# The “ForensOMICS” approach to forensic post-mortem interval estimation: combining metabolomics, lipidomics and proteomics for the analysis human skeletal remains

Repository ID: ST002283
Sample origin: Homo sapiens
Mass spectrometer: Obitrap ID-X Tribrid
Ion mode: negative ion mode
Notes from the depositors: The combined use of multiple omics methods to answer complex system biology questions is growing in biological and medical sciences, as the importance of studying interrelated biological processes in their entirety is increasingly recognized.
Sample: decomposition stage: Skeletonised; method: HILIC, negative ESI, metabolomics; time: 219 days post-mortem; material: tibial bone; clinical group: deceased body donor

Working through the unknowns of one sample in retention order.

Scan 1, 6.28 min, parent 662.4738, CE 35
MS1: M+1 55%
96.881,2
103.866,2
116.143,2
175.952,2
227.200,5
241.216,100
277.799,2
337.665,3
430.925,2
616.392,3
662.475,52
Likely formula C35H70NO8P ([M-H]-, ion C35H69NO8P-). Confidence 0.75.
Peaks:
  662.475 precursor
  241.216 C15H29O2-
  227.200 C14H27O2-

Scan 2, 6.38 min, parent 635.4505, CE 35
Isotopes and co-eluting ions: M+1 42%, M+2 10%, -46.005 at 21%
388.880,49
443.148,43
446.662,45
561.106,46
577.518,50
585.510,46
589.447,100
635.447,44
Best ion formula, uncertain: C37H63O8-. Some main peaks are unassigned, so the spectrum may be mixed.

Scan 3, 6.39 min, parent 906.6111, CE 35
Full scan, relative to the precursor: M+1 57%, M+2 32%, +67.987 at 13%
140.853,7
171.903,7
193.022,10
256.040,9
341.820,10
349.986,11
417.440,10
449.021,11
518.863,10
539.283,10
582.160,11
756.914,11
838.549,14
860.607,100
Best ion formula, uncertain: C47H88NO15-. A better scan would help confirm this. Confidence 0.70.
Peaks:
  860.607 C46H86NO13- (CH2O2 lost)
  838.549 C42H80NO15- (C5H8 lost)
